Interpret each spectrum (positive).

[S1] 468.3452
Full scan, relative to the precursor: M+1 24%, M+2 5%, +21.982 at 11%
75.0435:74[C3H7O2+] 85.1007:22[C6H13+] 87.0435:22[C4H7O2+] 89.0593:100 98.9835:26[H4O4P+] 133.0850:81 142.0252:32[C2H9NO4P+] 155.0094:38[C3H8O5P+] 158.1968:18 173.0200:44[C3H10O6P+] 283.1728:59 284.8615:22 327.3236:68[C21H43O2+ (loss of C2H8NO4P)] 425.2986:54[C21H46O6P+ (loss of C2H5N)]
Interpretation: A weak lead: LPE O-18:0, C23H50NO6P, [M+H]+. Retention time: 6.2 min. CE 27.

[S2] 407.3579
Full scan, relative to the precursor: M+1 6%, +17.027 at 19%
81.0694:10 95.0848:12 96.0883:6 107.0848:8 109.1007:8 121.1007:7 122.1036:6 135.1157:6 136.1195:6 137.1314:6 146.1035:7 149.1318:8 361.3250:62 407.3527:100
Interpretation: Ion formula probably C30H45+. The selected precursor is its M+2 isotope peak. Retention time: 6.0 min. CE 27.

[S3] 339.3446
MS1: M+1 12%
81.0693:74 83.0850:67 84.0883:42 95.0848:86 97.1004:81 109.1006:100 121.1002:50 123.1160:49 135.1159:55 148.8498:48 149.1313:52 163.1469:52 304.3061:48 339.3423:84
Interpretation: A weak lead: FA 22:1 amide, C22H43NO, [M+H]+. The selected precursor is its M+1 isotope peak. Retention time: 6.4 min. CE 27.

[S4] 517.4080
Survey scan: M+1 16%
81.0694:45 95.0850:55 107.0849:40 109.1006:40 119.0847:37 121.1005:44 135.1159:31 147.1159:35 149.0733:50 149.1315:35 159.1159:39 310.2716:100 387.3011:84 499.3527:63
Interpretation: Composition C32H54NO4+; not identified further. The selected precursor is its M+1 isotope peak. Retention time: 6.4 min. CE 27.

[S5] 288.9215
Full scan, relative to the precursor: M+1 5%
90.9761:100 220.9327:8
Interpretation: Likely inorganic or metal-containing ion. Retention time: 6.4 min. CE 27.

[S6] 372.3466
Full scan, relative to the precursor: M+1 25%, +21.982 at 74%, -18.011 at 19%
81.0696:4 88.0752:41[C4H10NO+] 106.0856:100[C4H12NO2+] 116.0701:4[C5H10NO2+] 311.2921:25[C20H39O2+ (loss of C2H7NO)] 354.3362:4 372.3448:12[precursor]
Interpretation: [M+H]+ of C22H45NO3; probably N,N-bis(2-hydroxyethyl)octadecanamide, CCCCCCCCCCCCCCCCCC(=O)N(CCO)CCO or a near isomer. Class: Fatty Acyls. Retention time: 6.4 min. CE 27.
Chance of each structure for C22H45NO3 [M+H]+: N,N-bis(2-hydroxyethyl)octadecanamide, CCCCCCCCCCCCCCCCCC(=O)N(CCO)CCO: 77%; not listed: 23%

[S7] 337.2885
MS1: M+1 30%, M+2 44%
81.0693:18[C6H9+] 95.0849:36[C7H11+] 107.0849:26[C8H11+] 109.1006:26[C8H13+] 121.1003:26[C9H13+] 123.1159:16[C9H15+] 149.1312:16[C11H17+ (loss of C14H20)] 157.0998:17[C12H13+ (loss of C13H24)] 159.1156:21[C12H15+ (loss of C13H22)] 173.1314:17[C13H17+ (loss of C12H20)] 187.1468:17[C14H19+ (loss of C11H18)] 199.1464:16[C15H19+ (loss of C10H18)] 213.1621:23[C16H21+ (loss of C9H16)] 337.2869:100[precursor]
Interpretation: Ion formula probably C25H37+. Retention time: 5.9 min. CE 27.

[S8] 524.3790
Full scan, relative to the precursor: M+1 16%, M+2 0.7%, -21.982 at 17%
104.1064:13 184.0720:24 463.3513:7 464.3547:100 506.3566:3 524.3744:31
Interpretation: Composition C32H52NaO4+; not identified further. The selected precursor is its M+1 isotope peak. Retention time: 6.0 min. CE 27.

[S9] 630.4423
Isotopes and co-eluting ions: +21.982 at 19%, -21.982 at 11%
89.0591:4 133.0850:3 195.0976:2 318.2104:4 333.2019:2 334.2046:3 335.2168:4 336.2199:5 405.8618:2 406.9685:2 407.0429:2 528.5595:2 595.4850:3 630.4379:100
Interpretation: Ion formula probably C36H62NaO7+. The selected precursor is its M+1 isotope peak. Retention time: 6.2 min. CE 27.

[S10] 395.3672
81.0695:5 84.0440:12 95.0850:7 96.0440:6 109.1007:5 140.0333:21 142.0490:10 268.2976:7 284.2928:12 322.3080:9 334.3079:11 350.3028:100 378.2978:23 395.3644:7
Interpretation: Composition C29H47+; not identified further. This scan alone may not settle the call. Much of the strong signal is not assigned to this ion. The spectrum may be mixed. Retention time: 6.0 min. CE 27.

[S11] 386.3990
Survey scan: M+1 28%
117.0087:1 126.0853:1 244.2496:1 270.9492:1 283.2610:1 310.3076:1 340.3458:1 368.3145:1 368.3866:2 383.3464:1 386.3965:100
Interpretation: Ion formula probably C24H52NO2+. Retention time: 6.2 min. CE 27.

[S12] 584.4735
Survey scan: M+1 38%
89.0592:81[C4H9O2+] 113.1311:4[C8H17+] 133.0850:100[C6H13O3+] 154.0937:5 177.1107:32[C8H17O4+] 255.2405:5 283.1728:6[C12H27O7+] 326.9208:5 327.1989:6[C14H31O8+] 329.2425:5 371.2248:28[C16H35O9+] 407.0242:4 504.5703:4 517.2305:5
Interpretation: [M+NH4]+ of C30H62O9; a weak lead is CCCCCCCCCCCCCCOCCOCCOCCOCCOCCOCCOCCOCCO or something close to it. Class: Organooxygen compounds. Retention time: 6.3 min. CE 27.
Chance of each structure for C30H62O9 [M+NH4]+: CCCCCCCCCCCCCCOCCOCCOCCOCCOCCOCCOCCOCCO: 59%; not listed: 41%

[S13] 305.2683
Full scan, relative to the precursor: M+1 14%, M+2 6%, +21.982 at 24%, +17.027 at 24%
85.1006:15[C6H13+] 89.0592:100 107.8827:4 127.0123:4 149.1325:4 168.9986:5 180.9294:4 270.2472:5
Interpretation: [M+H]+ of C17H36O4; a weak lead is 2-[2-(2-undecoxyethoxy)ethoxy]ethanol, CCCCCCCCCCCOCCOCCOCCO or something close to it. Class: Organooxygen compounds. Retention time: 6.3 min. CE 27.
Chance of each structure for C17H36O4 [M+H]+: 2-[2-(2-undecoxyethoxy)ethoxy]ethanol, CCCCCCCCCCCOCCOCCOCCO: 36%; 2-[2-[2-(8-methyldecoxy)ethoxy]ethoxy]ethanol, CCC(C)CCCCCCCOCCOCCOCCO: 4%; not listed: 60%

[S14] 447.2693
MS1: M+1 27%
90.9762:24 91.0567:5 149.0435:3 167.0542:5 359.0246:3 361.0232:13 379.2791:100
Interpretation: Ranked ion formulas (unconfirmed): C21H39N2O8+ 0.20. Retention time: 6.0 min. CE 27.

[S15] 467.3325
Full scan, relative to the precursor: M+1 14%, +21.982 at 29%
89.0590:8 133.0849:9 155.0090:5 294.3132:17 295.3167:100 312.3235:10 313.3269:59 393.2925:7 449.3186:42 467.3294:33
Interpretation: Composition C23H49NO6P+; not identified further. The selected precursor is its M+1 isotope peak. Retention time: 6.0 min. CE 27.

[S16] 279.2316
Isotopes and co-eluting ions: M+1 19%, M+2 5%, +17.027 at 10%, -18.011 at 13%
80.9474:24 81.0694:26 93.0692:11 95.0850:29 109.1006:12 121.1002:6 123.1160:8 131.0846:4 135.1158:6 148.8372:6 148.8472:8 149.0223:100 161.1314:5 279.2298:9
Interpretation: Composition C18H31O2+; not identified further. May be an in-source fragment. Much of the strong signal is not assigned to this ion. Retention time: 6.3 min. CE 27.

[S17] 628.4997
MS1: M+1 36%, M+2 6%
87.0432:9[C4H7O2+] 89.0592:81[C4H9O2+] 133.0850:100[C6H13O3+] 148.8355:11 148.8456:19 177.1111:24[C8H17O4+] 189.1109:9[C9H17O4+] 221.1361:7[C10H21O5+] 263.2353:7[C18H31O+] 277.2141:15[C18H29O2+] 279.2298:19[C18H31O2+] 288.9196:13 295.2249:9[C18H31O3+] 415.2510:14[C18H39O10+]
Interpretation: Ion C32H70NO10+, likely [M+NH4]+ of C32H66O10; structure open. Retention time: 6.3 min. CE 27.
Chance of each structure for C32H66O10 [M+NH4]+: CCCCCCCCCCCCCCOCCOCCOCCOCCOCCOCCOCCOCCOCCO: 38%; not listed: 62%

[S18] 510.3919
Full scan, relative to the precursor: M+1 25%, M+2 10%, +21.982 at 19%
86.0959:4[C5H12N+] 104.1064:100[C5H14NO+] 167.9784:8 184.0723:10[C5H15NO4P+] 338.3382:5 449.2380:13 510.3878:39[precursor]
Interpretation: A weak lead: LPC O-18:0, C26H56NO6P, [M+H]+. Retention time: 6.2 min. CE 27.

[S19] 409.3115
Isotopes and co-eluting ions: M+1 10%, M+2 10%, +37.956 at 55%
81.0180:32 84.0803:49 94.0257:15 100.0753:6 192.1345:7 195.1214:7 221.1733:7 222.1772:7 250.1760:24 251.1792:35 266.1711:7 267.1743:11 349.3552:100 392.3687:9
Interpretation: Small ions: 100.0753 C5H10NO+, 84.0803 C5H10N+. Retention time: 6.1 min. CE 27.

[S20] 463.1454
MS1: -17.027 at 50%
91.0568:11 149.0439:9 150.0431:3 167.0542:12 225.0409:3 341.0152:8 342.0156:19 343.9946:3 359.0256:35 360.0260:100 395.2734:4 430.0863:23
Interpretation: Likely siloxane background ion. This scan alone may not settle the call. Retention time: 6.4 min. CE 27.

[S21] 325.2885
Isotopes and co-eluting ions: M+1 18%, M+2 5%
81.0694:54[C6H9+] 95.0850:52[C7H11+] 107.0849:31[C8H11+] 109.1005:43[C8H13+] 121.1004:33[C9H13+] 123.1161:33[C9H15+] 147.1156:34[C11H15+ (loss of C13H22)] 149.1315:35[C11H17+ (loss of C13H20)] 159.1160:34[C12H15+ (loss of C12H22)] 161.1314:47[C12H17+ (loss of C12H20)] 175.1468:54[C13H19+ (loss of C11H18)] 187.1473:31[C14H19+ (loss of C10H18)] 201.1623:32[C15H21+ (loss of C9H16)] 325.2870:100[precursor]
Interpretation: Composition C24H37+; not identified further. This scan alone may not settle the call. Retention time: 5.9 min. CE 27.

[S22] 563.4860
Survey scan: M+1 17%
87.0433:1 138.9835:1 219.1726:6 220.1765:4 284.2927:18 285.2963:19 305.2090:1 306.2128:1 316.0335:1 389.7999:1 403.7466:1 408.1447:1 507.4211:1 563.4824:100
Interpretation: Ion formula probably C35H64NO4+. The selected precursor is its M+1 isotope peak. Retention time: 6.1 min. CE 27.

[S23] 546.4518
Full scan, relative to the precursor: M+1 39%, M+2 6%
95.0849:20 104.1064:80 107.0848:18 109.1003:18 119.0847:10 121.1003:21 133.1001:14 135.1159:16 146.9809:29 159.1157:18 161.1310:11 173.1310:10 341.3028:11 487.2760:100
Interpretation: Small ions: 173.1310 C13H17+, 161.1310 C12H17+, 159.1157 C12H15+, 135.1159 C10H15+, 133.1001 C10H13+, 121.1003 C9H13+, 119.0847 C9H11+, 109.1003 C8H13+, 107.0848 C8H11+, 104.1064 C5H14NO+, 95.0849 C7H11+. Retention time: 6.0 min. CE 27.

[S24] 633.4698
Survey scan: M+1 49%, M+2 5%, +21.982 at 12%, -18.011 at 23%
111.9144:1 183.7884:1 221.1089:1 241.1533:1 254.9101:1 315.1935:4[C20H27O3+] 317.2062:2[C18H30NaO3+] 331.8137:1 335.2167:4[C18H32NaO4+] 337.2319:4[C18H34NaO4+] 343.1852:1 353.2270:13[C18H34NaO5+] 615.4542:3[C36H64NaO6+ (loss of H2O)] 633.4650:100[precursor]
Interpretation: Ion C36H66NaO7+, likely [M+Na]+ of C36H66O7; structure open. Class: Fatty Acyls. Retention time: 5.9 min. CE 27.
Chance of each structure for C36H66O7 [M+Na]+: CCCCCCC(O)CC=CCCCCCCCC(=O)OOOC(=O)CCCCCCCC=CCC(O)CCCCCC: 17%; CCCCCC=CCC(O)C(O)CCCCCCCC(=O)OOC(=O)CCCCCCCC=CCC(O)CCCCCC (in silico): 13%; not listed: 70%

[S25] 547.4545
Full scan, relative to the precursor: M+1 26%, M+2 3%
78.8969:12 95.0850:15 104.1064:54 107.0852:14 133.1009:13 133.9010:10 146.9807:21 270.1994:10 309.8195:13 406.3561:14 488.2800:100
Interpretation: Small ions: 133.1009 C10H13+, 107.0852 C8H11+, 104.1064 C5H14NO+, 95.0850 C7H11+. Retention time: 5.9 min. CE 27.

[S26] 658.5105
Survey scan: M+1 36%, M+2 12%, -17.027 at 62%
89.0592:76[C4H9O2+] 105.0199:8 133.0850:100[C6H13O3+] 148.8295:8 148.8392:14 148.8512:11 177.1109:32[C8H17O4+] 194.7763:6 210.0834:6 341.2967:7 416.9843:6 455.1667:9 459.2786:11[C20H43O11+ (loss of C13H29N)] 474.0400:7
Interpretation: Ion formula probably C33H72NO11+. This spectrum alone may not be enough to confirm it. Retention time: 6.3 min. CE 27.
Chance of each structure for C33H68O11 [M+NH4]+: C13-Alcohol-10-ethoxylate, CCCCCCCCCCCCCOCCOCCOCCOCCOCCOCCOCCOCCOCCOCCO: 16%; not listed: 84%

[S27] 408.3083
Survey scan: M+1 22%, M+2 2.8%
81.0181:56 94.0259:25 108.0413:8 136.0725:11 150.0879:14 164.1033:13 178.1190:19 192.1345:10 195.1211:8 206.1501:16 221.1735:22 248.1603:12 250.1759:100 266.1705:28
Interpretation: Ranked ion formulas (unconfirmed): C22H43NNaO4+ 0.50. Retention time: 6.1 min. CE 27.

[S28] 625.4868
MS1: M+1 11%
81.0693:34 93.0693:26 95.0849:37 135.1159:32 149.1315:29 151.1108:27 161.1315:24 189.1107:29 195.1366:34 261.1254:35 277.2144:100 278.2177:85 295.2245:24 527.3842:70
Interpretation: Small ions: 161.1315 C12H17+, 151.1108 C10H15O+, 149.1315 C11H17+, 135.1159 C10H15+, 95.0849 C7H11+, 93.0693 C7H9+, 81.0693 C6H9+. Retention time: 6.2 min. CE 27.

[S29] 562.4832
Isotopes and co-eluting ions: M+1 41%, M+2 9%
219.1728:11[C15H23O+] 284.2927:37[C18H38NO+] 305.2090:2[C19H29O3+] 562.4791:100[precursor]
Interpretation: Ion formula probably C35H64NO4+. This scan alone may not settle the call. Retention time: 6.1 min. CE 27.

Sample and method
Source: Helicoverpa armigera
MS platform: Thermo Fusion Tribrid Orbitrap
Study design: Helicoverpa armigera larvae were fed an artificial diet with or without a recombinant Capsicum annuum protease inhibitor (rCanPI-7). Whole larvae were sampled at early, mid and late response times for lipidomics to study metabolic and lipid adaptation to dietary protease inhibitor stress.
Method: positive mode
Material: whole larvae
Treatment: artificial diet (control)
Time: late response (48 h)
Medium: artificial diet
Project: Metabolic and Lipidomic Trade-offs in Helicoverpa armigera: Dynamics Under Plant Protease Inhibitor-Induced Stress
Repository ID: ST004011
